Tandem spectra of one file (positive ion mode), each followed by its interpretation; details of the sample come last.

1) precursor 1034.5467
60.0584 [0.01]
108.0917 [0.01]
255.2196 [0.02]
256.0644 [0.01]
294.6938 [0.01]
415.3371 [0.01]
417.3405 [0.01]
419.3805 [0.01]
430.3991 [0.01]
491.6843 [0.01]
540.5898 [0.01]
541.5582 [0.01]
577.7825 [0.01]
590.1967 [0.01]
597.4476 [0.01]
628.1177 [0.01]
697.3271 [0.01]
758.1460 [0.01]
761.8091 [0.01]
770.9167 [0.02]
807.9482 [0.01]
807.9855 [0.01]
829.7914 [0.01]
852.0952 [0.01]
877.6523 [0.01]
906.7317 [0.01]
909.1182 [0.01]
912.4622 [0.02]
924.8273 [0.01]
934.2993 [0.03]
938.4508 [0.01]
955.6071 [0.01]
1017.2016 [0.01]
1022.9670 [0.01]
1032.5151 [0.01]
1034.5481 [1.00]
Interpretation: Assigned ions: 938.4508 C43H72NO21+, 697.3271 C31H53O17+, 415.3371 C31H43+. Best ion formula, uncertain: C50H84NO21+. Retention time: 329 s. Collision energy 10.

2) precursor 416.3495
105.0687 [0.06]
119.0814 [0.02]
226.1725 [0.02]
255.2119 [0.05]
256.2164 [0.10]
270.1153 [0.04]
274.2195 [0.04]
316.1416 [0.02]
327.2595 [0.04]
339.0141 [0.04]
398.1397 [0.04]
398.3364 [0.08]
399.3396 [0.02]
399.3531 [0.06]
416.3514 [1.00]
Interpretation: Composition C27H46NO2+; not identified further. May be an in-source fragment. Retention time: 329 s. Collision energy 10.

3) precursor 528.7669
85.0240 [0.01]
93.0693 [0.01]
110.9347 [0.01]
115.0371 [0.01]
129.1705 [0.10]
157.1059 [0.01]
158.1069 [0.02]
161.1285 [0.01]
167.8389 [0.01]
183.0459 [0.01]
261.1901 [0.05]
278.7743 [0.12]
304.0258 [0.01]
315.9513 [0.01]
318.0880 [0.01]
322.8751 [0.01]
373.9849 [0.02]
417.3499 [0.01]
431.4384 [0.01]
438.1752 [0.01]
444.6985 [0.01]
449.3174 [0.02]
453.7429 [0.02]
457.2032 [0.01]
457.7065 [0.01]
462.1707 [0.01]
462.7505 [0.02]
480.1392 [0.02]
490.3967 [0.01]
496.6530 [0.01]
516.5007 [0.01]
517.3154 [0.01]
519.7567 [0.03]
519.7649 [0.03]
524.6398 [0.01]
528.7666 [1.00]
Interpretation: Not annotated. Retention time: 329 s. Collision energy 10.

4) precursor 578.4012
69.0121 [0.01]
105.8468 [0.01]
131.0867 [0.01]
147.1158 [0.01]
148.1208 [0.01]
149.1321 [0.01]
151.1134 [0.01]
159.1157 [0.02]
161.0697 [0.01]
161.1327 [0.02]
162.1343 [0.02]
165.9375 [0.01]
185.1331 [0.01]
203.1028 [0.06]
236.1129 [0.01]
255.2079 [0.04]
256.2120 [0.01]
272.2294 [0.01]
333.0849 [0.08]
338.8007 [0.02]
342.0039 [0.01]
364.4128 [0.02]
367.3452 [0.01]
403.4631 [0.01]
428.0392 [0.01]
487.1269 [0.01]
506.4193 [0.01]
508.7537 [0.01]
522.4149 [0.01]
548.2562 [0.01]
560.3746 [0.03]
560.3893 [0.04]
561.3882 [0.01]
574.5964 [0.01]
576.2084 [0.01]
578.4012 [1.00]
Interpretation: Best ion formula, uncertain: C33H56NO7+. A better scan would help confirm this. Retention time: 329 s. Collision energy 10.

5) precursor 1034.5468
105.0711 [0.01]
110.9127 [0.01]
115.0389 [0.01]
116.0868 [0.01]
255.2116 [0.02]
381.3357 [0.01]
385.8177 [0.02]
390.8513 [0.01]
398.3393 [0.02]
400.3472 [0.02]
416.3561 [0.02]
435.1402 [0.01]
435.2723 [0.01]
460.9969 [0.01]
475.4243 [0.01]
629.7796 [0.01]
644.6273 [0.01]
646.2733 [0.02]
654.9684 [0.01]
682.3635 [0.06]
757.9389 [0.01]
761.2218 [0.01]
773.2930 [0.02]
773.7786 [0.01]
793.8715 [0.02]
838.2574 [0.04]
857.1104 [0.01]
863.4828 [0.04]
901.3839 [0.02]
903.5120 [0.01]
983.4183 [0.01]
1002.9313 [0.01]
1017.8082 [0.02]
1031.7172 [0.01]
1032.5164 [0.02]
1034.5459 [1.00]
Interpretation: Assigned ions: 863.4828 C39H75O20+, 682.3635 C31H56NO15+. [M+H]+ of C50H83NO21; probably Tomatine, CC1CCC2(NC1)OC1CC3C4CCC5CC(OC6OC(CO)C(OC7OC(CO)C(O)C(OC8OCC(O)C(O)C8O)C7OC7OC(CO)C(O)C(O)C7O)C(O)C6O)CCC5(C)C4CCC3(C)C1C2C or a near isomer. Retention time: 330 s. Collision energy 10.

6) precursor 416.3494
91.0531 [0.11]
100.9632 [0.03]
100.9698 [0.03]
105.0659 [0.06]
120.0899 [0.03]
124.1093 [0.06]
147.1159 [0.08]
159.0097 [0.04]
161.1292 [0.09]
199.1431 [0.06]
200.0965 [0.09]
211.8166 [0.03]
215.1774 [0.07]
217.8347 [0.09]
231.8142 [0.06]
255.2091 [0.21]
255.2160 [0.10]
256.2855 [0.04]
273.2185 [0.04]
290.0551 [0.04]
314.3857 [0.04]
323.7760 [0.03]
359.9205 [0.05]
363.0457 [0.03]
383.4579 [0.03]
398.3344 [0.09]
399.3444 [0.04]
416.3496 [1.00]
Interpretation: Assigned ions: 255.2091 C19H27+, 215.1774 C16H23+, 147.1159 C11H15+, 91.0531 C7H7+. Composition C27H46NO2+; not identified further. May be an in-source fragment. Retention time: 330 s. Collision energy 10.

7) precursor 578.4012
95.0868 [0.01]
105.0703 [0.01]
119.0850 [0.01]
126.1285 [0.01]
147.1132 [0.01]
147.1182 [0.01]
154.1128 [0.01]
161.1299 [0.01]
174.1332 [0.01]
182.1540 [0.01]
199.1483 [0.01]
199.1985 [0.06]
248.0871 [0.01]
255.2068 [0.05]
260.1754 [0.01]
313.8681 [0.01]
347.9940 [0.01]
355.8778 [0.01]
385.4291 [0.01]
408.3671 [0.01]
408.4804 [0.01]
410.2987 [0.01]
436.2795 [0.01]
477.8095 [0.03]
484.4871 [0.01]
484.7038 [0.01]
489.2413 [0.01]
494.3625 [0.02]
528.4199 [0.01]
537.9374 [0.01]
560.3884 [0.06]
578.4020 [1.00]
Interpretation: Best ion formula, uncertain: C33H56NO7+. A better scan would help confirm this. Retention time: 330 s. Collision energy 10.

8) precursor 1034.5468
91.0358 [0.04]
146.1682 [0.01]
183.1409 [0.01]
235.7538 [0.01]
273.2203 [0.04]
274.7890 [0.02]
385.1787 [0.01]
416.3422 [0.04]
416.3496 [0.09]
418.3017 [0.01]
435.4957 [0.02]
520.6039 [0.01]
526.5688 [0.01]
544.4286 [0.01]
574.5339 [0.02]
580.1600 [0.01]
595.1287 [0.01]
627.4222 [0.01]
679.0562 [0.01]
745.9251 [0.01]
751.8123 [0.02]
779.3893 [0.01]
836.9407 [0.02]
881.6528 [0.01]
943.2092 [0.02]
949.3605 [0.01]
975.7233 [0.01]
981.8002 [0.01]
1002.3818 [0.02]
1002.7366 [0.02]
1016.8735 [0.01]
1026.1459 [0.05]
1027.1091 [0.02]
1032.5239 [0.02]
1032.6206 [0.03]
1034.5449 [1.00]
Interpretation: Assigned ions: 627.4222 C38H59O7+, 574.5339 C41H68N+, 416.3496 C27H46NO2+, 273.2203 C19H29O+. [M+H]+ of C50H83NO21; probably Tomatine, CC1CCC2(NC1)OC1CC3C4CCC5CC(OC6OC(CO)C(OC7OC(CO)C(O)C(OC8OCC(O)C(O)C8O)C7OC7OC(CO)C(O)C(O)C7O)C(O)C6O)CCC5(C)C4CCC3(C)C1C2C or a near isomer. Retention time: 331 s. Collision energy 10.

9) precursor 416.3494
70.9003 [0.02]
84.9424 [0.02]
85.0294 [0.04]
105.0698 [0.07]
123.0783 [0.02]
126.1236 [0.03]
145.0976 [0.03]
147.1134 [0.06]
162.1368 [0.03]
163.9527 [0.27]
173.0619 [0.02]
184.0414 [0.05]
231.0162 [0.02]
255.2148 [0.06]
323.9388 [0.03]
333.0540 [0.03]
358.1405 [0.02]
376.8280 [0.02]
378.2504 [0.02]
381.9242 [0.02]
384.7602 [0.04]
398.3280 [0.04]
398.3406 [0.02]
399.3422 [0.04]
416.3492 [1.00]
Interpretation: Fragment formulas: 398.3406 C27H44NO+, 105.0698 C8H9+. Best ion formula, uncertain: C27H46NO2+. May be an in-source fragment. Retention time: 331 s. Collision energy 10.

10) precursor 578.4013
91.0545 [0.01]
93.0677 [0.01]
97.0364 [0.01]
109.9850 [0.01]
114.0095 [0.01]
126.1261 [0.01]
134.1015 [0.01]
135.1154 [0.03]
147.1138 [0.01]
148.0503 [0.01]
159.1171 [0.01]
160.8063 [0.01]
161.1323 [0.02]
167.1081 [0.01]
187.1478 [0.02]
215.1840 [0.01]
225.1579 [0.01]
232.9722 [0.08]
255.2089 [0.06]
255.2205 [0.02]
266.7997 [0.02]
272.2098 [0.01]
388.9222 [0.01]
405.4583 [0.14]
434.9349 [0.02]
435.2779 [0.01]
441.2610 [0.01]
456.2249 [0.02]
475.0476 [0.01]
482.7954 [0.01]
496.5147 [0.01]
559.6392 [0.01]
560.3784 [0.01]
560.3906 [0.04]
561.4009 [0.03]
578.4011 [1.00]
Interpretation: Precursor loses H2O to 560.3906. Best ion formula, uncertain: C33H56NO7+. A better scan would help confirm this. Retention time: 332 s. Collision energy 10.

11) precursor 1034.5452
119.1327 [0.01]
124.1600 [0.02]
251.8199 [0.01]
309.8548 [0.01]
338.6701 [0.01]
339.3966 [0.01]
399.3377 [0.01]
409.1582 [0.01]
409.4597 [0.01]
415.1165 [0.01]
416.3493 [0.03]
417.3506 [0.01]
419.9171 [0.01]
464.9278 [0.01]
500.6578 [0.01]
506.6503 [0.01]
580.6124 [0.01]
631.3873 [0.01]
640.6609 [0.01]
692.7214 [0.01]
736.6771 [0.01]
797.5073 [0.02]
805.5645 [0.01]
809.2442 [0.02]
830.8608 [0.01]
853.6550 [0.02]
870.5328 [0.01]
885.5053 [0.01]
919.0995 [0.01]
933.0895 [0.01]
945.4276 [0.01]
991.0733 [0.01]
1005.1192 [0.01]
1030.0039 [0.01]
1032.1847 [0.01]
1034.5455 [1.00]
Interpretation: Fragments: 885.5053 C42H77O19+, 416.3493 C27H46NO2+. [M+H]+ of C50H83NO21; probably Tomatine, CC1CCC2(NC1)OC1CC3C4CCC5CC(OC6OC(CO)C(OC7OC(CO)C(O)C(OC8OCC(O)C(O)C8O)C7OC7OC(CO)C(O)C(O)C7O)C(O)C6O)CCC5(C)C4CCC3(C)C1C2C or a near isomer. Retention time: 332 s. Collision energy 10.

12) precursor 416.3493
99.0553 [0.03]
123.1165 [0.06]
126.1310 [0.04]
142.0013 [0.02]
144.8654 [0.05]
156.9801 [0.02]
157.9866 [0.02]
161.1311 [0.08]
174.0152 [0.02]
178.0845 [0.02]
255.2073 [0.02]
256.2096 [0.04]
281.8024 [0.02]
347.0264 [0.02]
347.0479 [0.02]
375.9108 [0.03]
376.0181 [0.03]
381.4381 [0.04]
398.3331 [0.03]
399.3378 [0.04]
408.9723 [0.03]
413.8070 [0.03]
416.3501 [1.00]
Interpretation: Peaks explained: 178.0845 C10H12NO2+, 161.1311 C12H17+, 123.1165 C9H15+. Composition C27H46NO2+; not identified further. May be an in-source fragment. Retention time: 332 s. Collision energy 10.

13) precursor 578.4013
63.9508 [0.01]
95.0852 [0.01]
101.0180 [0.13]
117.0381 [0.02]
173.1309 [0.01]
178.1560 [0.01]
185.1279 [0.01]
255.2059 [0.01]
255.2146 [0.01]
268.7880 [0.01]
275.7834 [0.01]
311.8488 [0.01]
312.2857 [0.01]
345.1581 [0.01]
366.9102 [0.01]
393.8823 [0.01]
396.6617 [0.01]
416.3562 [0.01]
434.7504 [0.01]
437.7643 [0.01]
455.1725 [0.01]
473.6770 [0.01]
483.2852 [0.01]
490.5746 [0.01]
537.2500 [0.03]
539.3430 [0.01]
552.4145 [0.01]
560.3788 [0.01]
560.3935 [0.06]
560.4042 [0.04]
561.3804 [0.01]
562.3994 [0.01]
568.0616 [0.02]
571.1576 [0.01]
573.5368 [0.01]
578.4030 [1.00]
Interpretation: Precursor loses H2O to 560.3935. Best ion formula, uncertain: C33H56NO7+. A better scan would help confirm this. Retention time: 332 s. Collision energy 10.

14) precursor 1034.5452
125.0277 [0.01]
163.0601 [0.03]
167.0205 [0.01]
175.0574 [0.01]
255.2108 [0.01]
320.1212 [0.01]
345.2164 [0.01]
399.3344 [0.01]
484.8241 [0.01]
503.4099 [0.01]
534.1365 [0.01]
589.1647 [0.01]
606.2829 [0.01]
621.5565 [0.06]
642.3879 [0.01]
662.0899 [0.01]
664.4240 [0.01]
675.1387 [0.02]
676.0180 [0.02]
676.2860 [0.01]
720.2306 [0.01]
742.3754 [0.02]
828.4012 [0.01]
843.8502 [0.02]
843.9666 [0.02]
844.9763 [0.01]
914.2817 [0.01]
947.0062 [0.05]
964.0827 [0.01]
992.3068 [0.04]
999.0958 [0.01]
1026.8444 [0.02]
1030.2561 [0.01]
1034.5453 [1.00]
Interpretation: Main product ions: 676.2860 C23H50NO21+, 621.5565 C43H73O2+, 163.0601 C6H11O5+. [M+H]+ of C50H83NO21; probably Tomatine, CC1CCC2(NC1)OC1CC3C4CCC5CC(OC6OC(CO)C(OC7OC(CO)C(O)C(OC8OCC(O)C(O)C8O)C7OC7OC(CO)C(O)C(O)C7O)C(O)C6O)CCC5(C)C4CCC3(C)C1C2C or a near isomer. Retention time: 333 s. Collision energy 10.

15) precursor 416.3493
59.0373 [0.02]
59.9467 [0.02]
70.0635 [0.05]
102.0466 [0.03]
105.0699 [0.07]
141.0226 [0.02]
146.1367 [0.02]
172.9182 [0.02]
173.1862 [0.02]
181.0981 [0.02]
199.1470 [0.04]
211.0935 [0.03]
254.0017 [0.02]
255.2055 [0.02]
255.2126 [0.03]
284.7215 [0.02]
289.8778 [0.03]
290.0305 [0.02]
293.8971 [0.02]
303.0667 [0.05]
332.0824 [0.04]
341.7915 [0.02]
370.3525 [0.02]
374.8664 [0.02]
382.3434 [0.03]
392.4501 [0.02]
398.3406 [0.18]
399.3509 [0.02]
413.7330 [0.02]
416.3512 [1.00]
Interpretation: Precursor loses H2O to 398.3406. Peaks explained: 398.3406 C27H44NO+, 199.1470 C15H19+, 105.0699 C8H9+. Best ion formula, uncertain: C27H46NO2+. May be an in-source fragment. Retention time: 333 s. Collision energy 10.

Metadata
Instrument: Waters SYNAPT G2-S
